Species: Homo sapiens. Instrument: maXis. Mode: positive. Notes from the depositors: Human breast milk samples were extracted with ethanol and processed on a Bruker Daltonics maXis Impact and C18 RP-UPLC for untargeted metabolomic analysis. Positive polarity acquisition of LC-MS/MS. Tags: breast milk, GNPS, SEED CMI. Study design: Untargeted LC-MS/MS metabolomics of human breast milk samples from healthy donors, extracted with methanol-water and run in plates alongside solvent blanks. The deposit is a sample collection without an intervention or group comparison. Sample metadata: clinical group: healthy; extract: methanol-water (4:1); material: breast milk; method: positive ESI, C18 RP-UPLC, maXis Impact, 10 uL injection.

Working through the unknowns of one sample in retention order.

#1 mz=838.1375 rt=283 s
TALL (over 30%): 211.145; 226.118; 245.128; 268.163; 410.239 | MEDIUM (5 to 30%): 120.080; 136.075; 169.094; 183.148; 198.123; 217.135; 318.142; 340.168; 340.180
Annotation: Low-mass fragments fit 120.080 C8H10N+. Possible markers: 120.080 (phenylalanine immonium).

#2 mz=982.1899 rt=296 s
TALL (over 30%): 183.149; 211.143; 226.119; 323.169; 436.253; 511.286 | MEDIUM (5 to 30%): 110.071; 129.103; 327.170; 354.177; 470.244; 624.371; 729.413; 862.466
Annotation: Low-mass fragments fit 129.103 C6H13N2O+.

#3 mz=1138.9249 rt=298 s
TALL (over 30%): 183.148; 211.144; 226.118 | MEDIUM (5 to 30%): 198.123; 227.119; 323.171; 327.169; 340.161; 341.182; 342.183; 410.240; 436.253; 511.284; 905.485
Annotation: Not annotated.

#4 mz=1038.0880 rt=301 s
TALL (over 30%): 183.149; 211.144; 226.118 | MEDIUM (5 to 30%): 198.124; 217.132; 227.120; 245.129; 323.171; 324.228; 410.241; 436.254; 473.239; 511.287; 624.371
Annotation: No annotation.

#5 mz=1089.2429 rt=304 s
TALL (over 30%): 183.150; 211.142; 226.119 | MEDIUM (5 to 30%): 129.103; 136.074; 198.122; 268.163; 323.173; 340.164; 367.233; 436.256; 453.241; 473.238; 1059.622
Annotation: Low-mass fragments fit 129.103 C6H13N2O+.

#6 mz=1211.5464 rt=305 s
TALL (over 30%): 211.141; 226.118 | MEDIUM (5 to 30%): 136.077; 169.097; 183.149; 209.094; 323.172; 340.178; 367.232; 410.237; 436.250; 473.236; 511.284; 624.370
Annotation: Low-mass fragments fit 169.097 C8H13N2O2+.

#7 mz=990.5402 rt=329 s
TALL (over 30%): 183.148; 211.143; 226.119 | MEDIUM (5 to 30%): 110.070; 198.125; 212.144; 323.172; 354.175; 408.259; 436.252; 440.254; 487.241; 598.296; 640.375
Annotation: Low-mass fragments fit 110.070 C5H8N3+. Possible markers: 110.070 (histidine immonium).

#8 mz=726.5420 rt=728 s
TALL (over 30%): 337.274 [C21H37O3+]; 338.276 | MEDIUM (5 to 30%): 81.071; 107.084; 176.987; 184.071; 306.282; 339.291 [C24H37N+•]; 390.277; 391.279; 392.301 | SHORT (up to 5%): 95.084; 149.134; 365.102
Annotation: Ion C41H77NO7P+, likely [M+H]+ of C41H76NO7P; structure open. Class: Glycerophospholipids. Confidence 0.98.
